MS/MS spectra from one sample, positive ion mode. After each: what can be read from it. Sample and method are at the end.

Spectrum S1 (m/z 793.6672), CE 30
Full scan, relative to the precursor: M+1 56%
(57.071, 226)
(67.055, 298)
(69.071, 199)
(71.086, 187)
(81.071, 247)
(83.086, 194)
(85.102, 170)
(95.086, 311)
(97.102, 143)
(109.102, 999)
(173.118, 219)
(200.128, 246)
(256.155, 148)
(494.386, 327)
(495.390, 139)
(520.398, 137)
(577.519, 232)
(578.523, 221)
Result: No formula scored well. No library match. It comes off at 38.5 min.

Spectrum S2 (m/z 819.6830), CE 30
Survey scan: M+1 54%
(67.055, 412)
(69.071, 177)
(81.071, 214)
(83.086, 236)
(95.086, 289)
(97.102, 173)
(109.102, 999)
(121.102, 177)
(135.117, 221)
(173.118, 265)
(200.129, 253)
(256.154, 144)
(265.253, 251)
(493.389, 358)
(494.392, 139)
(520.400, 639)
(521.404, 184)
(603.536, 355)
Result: No formula scored well. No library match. It comes off at 38.5 min.

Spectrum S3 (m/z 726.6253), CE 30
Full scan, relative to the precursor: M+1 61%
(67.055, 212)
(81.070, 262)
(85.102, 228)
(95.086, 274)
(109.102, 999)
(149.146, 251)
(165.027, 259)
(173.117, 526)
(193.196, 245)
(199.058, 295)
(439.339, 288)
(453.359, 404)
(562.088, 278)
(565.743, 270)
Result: No formula scored well. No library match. It comes off at 38.5 min.

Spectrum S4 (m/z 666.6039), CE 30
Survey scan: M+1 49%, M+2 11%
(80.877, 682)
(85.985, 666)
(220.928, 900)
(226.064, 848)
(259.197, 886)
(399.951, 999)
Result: Reads as inorganic or metal-containing ion. Estimated probability 0.65. It comes off at 38.9 min.

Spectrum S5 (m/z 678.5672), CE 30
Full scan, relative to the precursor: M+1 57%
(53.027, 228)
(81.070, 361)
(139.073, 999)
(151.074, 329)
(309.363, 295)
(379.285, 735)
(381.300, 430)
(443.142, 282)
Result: Ion formula C41H76NO6+; adduct and structure open. A better scan would help confirm this. It comes off at 39.0 min.

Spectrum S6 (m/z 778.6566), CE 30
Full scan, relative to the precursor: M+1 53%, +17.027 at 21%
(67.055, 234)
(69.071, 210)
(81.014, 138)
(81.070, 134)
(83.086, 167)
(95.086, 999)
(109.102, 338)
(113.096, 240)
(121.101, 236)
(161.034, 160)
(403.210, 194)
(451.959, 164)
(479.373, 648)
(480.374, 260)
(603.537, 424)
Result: Best ion formula, uncertain: C47H88NO7+. It comes off at 39.6 min.
Annotated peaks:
603.537 C39H71O4+ (loss of C8H17NO3)
121.101 C9H13+
113.096 C7H13O+
109.102 C8H13+
95.086 C7H11+
83.086 C6H11+
81.070 C6H9+
69.071 C5H9+
67.055 C5H7+

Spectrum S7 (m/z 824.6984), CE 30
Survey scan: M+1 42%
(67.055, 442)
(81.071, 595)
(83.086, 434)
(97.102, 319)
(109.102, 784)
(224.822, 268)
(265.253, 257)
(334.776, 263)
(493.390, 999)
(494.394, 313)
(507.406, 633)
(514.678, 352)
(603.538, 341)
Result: C49H94NO8+; most likely C49H90O8 as [M+NH4]+. No structure assigned. Estimated probability 0.88. It comes off at 39.6 min.
Ranked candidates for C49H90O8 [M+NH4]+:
CCCCCCCCC=CCCCCCCCC(=O)OCC(COC(=O)CCCCCCCC=CCCCCCCCC)OC(=O)CCCCCCCC(O)OC (in silico): 10%
something else: 90%
Annotated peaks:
603.538 C39H71O4+
507.406 C31H55O5+
493.390 C30H53O5+
265.253 C18H33O+
109.102 C8H13+
97.102 C7H13+
83.086 C6H11+
81.071 C6H9+
67.055 C5H7+

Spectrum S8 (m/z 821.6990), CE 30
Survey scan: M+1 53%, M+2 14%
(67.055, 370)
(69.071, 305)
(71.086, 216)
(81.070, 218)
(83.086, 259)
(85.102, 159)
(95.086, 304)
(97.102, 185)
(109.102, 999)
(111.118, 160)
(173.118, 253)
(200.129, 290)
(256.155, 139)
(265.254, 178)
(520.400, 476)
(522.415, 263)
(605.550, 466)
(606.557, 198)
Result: No formula scored well. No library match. It comes off at 40.1 min.

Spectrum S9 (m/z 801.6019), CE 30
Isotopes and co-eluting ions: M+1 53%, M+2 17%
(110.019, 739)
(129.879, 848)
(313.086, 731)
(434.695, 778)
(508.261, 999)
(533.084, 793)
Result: Ion formula C47H86KO7+; adduct and structure open. Another ion of the same compound would help confirm this. Some main peaks are unassigned, so the spectrum may be mixed. It comes off at 40.3 min.

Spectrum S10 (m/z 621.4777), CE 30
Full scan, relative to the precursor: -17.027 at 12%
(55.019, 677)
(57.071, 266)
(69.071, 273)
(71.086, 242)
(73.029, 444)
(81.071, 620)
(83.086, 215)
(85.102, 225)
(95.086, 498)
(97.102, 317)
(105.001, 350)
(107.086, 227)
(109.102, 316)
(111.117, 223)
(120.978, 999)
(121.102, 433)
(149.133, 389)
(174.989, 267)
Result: No formula scored well. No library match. It comes off at 41.0 min.

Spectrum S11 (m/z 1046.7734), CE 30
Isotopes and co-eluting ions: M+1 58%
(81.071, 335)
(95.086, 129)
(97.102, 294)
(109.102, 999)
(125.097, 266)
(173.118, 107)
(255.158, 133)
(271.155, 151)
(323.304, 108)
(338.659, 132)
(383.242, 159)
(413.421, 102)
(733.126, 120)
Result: No formula scored well. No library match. It comes off at 41.3 min.

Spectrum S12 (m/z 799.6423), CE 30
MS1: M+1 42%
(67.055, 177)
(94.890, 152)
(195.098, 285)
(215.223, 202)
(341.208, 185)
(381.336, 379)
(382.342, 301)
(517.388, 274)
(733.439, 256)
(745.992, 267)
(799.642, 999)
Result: Ion formula C48H88NaO7+; adduct and structure open. Another ion of the same compound would help confirm this. It comes off at 41.3 min.

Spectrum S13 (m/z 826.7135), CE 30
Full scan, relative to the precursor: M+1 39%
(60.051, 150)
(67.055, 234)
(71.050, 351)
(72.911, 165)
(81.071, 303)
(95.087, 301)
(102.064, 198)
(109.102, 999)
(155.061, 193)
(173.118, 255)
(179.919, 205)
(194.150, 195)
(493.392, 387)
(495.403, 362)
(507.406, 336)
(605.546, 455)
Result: No formula scored well. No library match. It comes off at 41.3 min.

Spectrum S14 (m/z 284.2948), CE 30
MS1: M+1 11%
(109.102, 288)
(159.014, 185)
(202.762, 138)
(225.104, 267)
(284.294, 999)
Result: Best ion formula, uncertain: C18H38NO+. It comes off at 42.3 min.

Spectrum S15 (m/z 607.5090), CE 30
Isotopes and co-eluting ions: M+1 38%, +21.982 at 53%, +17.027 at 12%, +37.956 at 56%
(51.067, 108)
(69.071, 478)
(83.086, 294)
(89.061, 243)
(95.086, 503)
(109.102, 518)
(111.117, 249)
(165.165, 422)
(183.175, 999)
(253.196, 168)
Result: Ranked ion formulas (unconfirmed): C41H67O3+ (score 0.69, explains 55%). The first would be C41H66O3 as [M+H]+. If C41H67O3+: fragments: 253.196 C19H25+, 183.175 C12H23O+, 165.165 C12H21+, 111.117 C8H15+, 109.102 C8H13+, 95.086 C7H11+, 83.086 C6H11+, 69.071 C5H9+. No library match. It comes off at 42.3 min.

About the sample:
Organism listed for the study: Reticulitermes speratus
Acquired on: Q Exactive
Sample: sex: male; tissue: Primary king midgut content; organism: Reticulitermes speratus; isolate: PKMC_MT552
